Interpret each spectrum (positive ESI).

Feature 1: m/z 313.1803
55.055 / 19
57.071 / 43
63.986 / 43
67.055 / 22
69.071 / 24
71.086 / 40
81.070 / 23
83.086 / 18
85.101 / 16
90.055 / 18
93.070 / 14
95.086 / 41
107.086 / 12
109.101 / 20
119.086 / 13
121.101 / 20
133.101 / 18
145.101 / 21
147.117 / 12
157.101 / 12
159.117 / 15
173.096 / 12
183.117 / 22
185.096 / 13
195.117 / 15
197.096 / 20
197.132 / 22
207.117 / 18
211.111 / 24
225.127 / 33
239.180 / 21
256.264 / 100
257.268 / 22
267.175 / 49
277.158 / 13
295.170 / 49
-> Small ions: 159.117 C12H15+, 157.101 C12H13+, 147.117 C11H15+, 145.101 C11H13+, 133.101 C10H13+, 119.086 C9H11+, 109.101 C8H13+, 107.086 C8H11+, 95.086 C7H11+, 93.070 C7H9+, 90.055 C3H8NO2+, 85.101 C6H13+, 83.086 C6H11+, 81.070 C6H9+, 71.086 C5H11+, 69.071 C5H9+, 67.055 C5H7+, 57.071 C4H9+, 55.055 C4H7+. Elutes at 492 s.

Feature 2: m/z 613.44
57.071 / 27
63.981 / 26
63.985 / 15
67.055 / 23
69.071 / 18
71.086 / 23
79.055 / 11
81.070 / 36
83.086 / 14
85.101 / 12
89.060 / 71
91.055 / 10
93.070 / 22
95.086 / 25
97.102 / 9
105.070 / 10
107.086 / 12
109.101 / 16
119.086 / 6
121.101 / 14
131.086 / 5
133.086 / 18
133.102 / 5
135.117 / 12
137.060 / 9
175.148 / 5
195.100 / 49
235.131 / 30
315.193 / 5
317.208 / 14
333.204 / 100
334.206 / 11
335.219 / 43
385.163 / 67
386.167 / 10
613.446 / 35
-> Small ions: 135.117 C10H15+, 133.102 C10H13+, 133.086 C6H13O3+, 119.086 C9H11+, 109.101 C8H13+, 107.086 C8H11+, 105.070 C8H9+, 97.102 C7H13+, 95.086 C7H11+, 93.070 C7H9+, 91.055 C7H7+, 89.060 C4H9O2+, 85.101 C6H13+, 83.086 C6H11+, 81.070 C6H9+, 79.055 C6H7+, 71.086 C5H11+, 69.071 C5H9+, 67.055 C5H7+, 57.071 C4H9+. Possible markers: 133.086 (polyethylene glycol unit), 89.060 (polyethylene glycol unit). Elutes at 489 s.

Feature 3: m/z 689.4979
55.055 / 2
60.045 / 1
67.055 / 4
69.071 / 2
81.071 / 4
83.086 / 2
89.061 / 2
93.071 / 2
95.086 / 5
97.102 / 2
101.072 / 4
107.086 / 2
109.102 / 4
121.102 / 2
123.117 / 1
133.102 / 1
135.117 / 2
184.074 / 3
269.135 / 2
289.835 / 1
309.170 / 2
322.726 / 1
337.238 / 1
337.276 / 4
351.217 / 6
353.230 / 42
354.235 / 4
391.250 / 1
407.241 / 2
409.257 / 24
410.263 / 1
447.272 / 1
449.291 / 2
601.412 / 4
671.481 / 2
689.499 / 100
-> Small ions: 109.102 C8H13+, 101.072 C4H9N2O+, 95.086 C7H11+, 93.071 C7H9+, 81.071 C6H9+, 67.055 C5H7+. Elutes at 487 s.

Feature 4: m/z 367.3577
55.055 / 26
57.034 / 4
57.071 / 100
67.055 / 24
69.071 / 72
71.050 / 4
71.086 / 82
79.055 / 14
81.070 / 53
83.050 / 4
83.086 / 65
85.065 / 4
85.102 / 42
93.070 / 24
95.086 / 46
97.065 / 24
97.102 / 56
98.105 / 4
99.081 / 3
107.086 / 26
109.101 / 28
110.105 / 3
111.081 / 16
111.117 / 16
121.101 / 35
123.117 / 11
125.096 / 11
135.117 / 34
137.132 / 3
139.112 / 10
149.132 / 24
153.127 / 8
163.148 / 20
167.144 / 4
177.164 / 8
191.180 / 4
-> Small ions: 163.148 C12H19+, 149.132 C11H17+, 139.112 C9H15O+, 135.117 C10H15+, 125.096 C8H13O+, 123.117 C9H15+, 111.117 C8H15+, 111.081 C7H11O+, 109.101 C8H13+, 107.086 C8H11+, 97.102 C7H13+, 97.065 C6H9O+, 95.086 C7H11+, 93.070 C7H9+, 85.102 C6H13+, 83.086 C6H11+, 81.070 C6H9+, 79.055 C6H7+, 71.086 C5H11+, 69.071 C5H9+, 67.055 C5H7+, 57.071 C4H9+, 55.055 C4H7+. Elutes at 492 s.

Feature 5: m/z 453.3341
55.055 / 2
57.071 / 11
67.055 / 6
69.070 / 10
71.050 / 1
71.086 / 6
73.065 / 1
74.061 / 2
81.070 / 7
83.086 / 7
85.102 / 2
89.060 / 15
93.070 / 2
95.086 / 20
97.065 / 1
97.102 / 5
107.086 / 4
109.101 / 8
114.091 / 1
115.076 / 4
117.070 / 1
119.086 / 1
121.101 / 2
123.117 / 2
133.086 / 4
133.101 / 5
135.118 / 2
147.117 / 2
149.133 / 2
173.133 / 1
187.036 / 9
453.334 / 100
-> Small ions: 173.133 C13H17+, 149.133 C11H17+, 147.117 C11H15+, 135.118 C10H15+, 133.101 C10H13+, 133.086 C6H13O3+, 123.117 C9H15+, 119.086 C9H11+, 117.070 C9H9+, 115.076 C6H11O2+, 114.091 C6H12NO+, 109.101 C8H13+, 107.086 C8H11+, 97.102 C7H13+, 97.065 C6H9O+, 95.086 C7H11+, 93.070 C7H9+, 89.060 C4H9O2+, 85.102 C6H13+, 83.086 C6H11+, 81.070 C6H9+, 74.061 C3H8NO+, 71.086 C5H11+, 71.050 C4H7O+, 69.070 C5H9+, 67.055 C5H7+, 57.071 C4H9+, 55.055 C4H7+. Possible markers: 133.086 (polyethylene glycol unit), 89.060 (polyethylene glycol unit). Elutes at 488 s.

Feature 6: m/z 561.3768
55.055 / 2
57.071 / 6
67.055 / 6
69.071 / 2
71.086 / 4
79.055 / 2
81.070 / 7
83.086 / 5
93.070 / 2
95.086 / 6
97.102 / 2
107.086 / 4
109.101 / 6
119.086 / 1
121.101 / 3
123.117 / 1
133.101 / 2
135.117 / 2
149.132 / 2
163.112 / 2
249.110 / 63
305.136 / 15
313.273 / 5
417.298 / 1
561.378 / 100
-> Small ions: 109.101 C8H13+, 107.086 C8H11+, 95.086 C7H11+, 83.086 C6H11+, 81.070 C6H9+, 71.086 C5H11+, 67.055 C5H7+, 57.071 C4H9+. Elutes at 486 s.

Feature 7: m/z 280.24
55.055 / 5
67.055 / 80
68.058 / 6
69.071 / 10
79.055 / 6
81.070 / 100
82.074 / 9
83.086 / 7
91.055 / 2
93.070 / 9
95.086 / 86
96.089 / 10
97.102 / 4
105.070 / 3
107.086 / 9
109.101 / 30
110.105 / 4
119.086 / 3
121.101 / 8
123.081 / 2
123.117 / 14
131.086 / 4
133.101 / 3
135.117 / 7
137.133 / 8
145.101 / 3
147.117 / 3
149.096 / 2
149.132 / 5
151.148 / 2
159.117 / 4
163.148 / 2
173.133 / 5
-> Small ions: 149.132 C11H17+, 137.133 C10H17+, 135.117 C10H15+, 123.117 C9H15+, 109.101 C8H13+, 107.086 C8H11+, 95.086 C7H11+, 93.070 C7H9+, 83.086 C6H11+, 81.070 C6H9+, 79.055 C6H7+, 69.071 C5H9+, 67.055 C5H7+, 55.055 C4H7+. Elutes at 490 s.

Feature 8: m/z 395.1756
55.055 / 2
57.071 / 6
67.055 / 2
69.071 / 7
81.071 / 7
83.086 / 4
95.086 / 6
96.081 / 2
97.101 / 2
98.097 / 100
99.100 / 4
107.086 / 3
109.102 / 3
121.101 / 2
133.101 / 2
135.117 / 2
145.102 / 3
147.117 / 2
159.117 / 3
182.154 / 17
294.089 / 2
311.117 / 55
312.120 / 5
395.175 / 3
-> Small ions: 98.097 C6H12N+, 95.086 C7H11+, 81.071 C6H9+, 69.071 C5H9+, 57.071 C4H9+. Elutes at 490 s.

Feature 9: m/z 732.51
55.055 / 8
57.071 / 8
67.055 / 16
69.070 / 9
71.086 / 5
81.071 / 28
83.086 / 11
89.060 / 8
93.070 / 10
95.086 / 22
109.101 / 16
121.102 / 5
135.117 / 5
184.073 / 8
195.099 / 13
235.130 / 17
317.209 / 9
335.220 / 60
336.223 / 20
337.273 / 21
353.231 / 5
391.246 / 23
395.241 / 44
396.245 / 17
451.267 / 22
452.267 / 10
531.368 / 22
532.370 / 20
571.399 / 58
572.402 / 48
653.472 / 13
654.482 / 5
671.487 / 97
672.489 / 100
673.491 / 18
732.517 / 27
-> Small ions: 109.101 C8H13+, 95.086 C7H11+, 93.070 C7H9+, 89.060 C4H9O2+, 83.086 C6H11+, 81.071 C6H9+, 71.086 C5H11+, 69.070 C5H9+, 67.055 C5H7+, 57.071 C4H9+, 55.055 C4H7+. Elutes at 493 s.

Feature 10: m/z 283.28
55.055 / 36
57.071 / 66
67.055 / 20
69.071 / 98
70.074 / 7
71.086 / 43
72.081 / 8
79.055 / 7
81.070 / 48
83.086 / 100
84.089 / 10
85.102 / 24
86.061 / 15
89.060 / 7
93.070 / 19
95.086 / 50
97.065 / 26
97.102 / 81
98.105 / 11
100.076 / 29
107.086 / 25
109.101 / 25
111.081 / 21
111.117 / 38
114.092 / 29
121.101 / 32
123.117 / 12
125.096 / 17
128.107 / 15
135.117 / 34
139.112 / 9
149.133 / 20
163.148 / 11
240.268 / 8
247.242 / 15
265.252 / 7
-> Small ions: 83.086 C6H11+, 81.070 C6H9+, 79.055 C6H7+, 72.081 C4H10N+, 71.086 C5H11+, 69.071 C5H9+, 67.055 C5H7+, 57.071 C4H9+, 55.055 C4H7+. Elutes at 486 s.

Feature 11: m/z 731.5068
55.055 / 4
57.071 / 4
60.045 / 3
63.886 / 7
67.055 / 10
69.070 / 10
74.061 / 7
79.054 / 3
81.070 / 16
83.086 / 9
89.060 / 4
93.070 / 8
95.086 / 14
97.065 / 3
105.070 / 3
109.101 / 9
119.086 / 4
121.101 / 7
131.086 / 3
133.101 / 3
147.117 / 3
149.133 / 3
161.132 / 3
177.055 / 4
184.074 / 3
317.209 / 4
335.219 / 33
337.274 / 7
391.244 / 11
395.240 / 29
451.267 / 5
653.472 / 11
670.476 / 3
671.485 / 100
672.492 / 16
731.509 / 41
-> Small ions: 109.101 C8H13+, 95.086 C7H11+, 93.070 C7H9+, 83.086 C6H11+, 81.070 C6H9+, 74.061 C3H8NO+, 69.070 C5H9+, 67.055 C5H7+. Elutes at 485 s.

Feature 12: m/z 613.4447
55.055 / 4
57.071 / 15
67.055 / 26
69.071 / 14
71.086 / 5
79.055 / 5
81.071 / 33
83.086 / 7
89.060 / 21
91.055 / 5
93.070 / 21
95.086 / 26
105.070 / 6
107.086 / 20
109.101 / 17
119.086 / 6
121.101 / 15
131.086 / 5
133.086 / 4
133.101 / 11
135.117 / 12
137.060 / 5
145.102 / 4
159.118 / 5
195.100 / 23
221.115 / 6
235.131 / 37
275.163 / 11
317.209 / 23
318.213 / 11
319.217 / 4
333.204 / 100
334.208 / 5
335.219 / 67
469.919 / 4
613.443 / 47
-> Small ions: 135.117 C10H15+, 133.101 C10H13+, 131.086 C10H11+, 119.086 C9H11+, 109.101 C8H13+, 107.086 C8H11+, 105.070 C8H9+, 95.086 C7H11+, 93.070 C7H9+, 91.055 C7H7+, 89.060 C4H9O2+, 83.086 C6H11+, 81.071 C6H9+, 79.055 C6H7+, 71.086 C5H11+, 69.071 C5H9+, 67.055 C5H7+, 57.071 C4H9+. Possible markers: 89.060 (polyethylene glycol unit). Elutes at 486 s.

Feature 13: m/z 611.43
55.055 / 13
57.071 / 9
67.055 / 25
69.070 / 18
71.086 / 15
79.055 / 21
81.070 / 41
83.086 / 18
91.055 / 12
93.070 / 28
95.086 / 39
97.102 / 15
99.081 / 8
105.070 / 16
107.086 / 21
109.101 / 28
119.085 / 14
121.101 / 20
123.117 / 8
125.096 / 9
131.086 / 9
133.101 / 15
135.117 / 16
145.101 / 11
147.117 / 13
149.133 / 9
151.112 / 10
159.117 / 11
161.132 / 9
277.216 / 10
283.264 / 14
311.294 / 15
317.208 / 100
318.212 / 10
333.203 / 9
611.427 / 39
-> Small ions: 161.132 C12H17+, 159.117 C12H15+, 151.112 C10H15O+, 149.133 C11H17+, 147.117 C11H15+, 145.101 C11H13+, 135.117 C10H15+, 133.101 C10H13+, 131.086 C10H11+, 123.117 C9H15+, 119.085 C9H11+, 109.101 C8H13+, 107.086 C8H11+, 105.070 C8H9+, 99.081 C6H11O+, 97.102 C7H13+, 95.086 C7H11+, 93.070 C7H9+, 91.055 C7H7+, 83.086 C6H11+, 81.070 C6H9+, 79.055 C6H7+, 71.086 C5H11+, 69.070 C5H9+, 67.055 C5H7+, 57.071 C4H9+, 55.055 C4H7+. Elutes at 485 s.

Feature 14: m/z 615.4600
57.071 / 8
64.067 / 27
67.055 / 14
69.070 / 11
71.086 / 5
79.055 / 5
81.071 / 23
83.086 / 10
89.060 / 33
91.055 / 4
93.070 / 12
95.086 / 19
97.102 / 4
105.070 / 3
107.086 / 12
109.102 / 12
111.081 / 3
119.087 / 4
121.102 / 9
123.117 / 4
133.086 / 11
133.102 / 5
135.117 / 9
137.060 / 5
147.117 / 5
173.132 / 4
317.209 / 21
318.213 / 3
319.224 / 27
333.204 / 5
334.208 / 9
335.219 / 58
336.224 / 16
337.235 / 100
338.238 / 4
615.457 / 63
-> Small ions: 135.117 C10H15+, 133.086 C6H13O3+, 109.102 C8H13+, 107.086 C8H11+, 95.086 C7H11+, 93.070 C7H9+, 89.060 C4H9O2+, 83.086 C6H11+, 81.071 C6H9+, 79.055 C6H7+, 69.070 C5H9+, 67.055 C5H7+, 57.071 C4H9+. Possible markers: 89.060 (polyethylene glycol unit). Elutes at 487 s.

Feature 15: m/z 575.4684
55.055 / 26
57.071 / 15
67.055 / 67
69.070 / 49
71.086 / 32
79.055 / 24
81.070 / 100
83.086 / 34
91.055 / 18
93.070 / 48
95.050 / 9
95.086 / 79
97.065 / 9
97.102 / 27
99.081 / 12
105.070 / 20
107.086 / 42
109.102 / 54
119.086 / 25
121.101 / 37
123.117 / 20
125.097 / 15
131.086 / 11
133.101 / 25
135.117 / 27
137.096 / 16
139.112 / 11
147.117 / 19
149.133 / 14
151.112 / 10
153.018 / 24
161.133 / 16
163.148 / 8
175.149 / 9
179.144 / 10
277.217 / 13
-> Small ions: 163.148 C12H19+, 161.133 C12H17+, 149.133 C11H17+, 147.117 C11H15+, 139.112 C9H15O+, 135.117 C10H15+, 133.101 C10H13+, 131.086 C10H11+, 125.097 C8H13O+, 123.117 C9H15+, 119.086 C9H11+, 109.102 C8H13+, 107.086 C8H11+, 105.070 C8H9+, 99.081 C6H11O+, 97.102 C7H13+, 97.065 C6H9O+, 95.086 C7H11+, 95.050 C6H7O+, 93.070 C7H9+, 91.055 C7H7+, 83.086 C6H11+, 81.070 C6H9+, 79.055 C6H7+, 71.086 C5H11+, 69.070 C5H9+, 67.055 C5H7+, 57.071 C4H9+, 55.055 C4H7+. Possible markers: 91.055 (benzyl or tropylium). Elutes at 485 s.

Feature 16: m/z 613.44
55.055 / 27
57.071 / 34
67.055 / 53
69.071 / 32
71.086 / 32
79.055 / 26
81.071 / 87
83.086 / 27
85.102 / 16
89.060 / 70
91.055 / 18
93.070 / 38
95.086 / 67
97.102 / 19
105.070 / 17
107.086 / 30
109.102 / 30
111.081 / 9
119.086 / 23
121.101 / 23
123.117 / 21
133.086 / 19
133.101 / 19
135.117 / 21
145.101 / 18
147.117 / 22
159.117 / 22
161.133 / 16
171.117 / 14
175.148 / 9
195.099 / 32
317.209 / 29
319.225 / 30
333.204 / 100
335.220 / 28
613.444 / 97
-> Small ions: 171.117 C13H15+, 161.133 C12H17+, 159.117 C12H15+, 147.117 C11H15+, 145.101 C11H13+, 135.117 C10H15+, 133.101 C10H13+, 133.086 C6H13O3+, 123.117 C9H15+, 119.086 C9H11+, 111.081 C7H11O+, 109.102 C8H13+, 107.086 C8H11+, 105.070 C8H9+, 97.102 C7H13+, 95.086 C7H11+, 93.070 C7H9+, 91.055 C7H7+, 89.060 C4H9O2+, 85.102 C6H13+, 83.086 C6H11+, 81.071 C6H9+, 79.055 C6H7+, 71.086 C5H11+, 69.071 C5H9+, 67.055 C5H7+, 57.071 C4H9+. Possible markers: 133.086 (polyethylene glycol unit), 91.055 (benzyl or tropylium), 89.060 (polyethylene glycol unit). Elutes at 493 s.

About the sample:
Sample origin: Euphorbiaceae
Acquired on: Q-Exactive Plus
Preparation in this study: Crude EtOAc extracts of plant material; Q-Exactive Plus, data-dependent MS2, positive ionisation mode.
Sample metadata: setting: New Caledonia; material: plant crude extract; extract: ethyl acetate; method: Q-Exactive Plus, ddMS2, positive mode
Project: New Caledonian Euphorbiaceae part1
Tags: euphorbiaceae, new-caledonia
Accession: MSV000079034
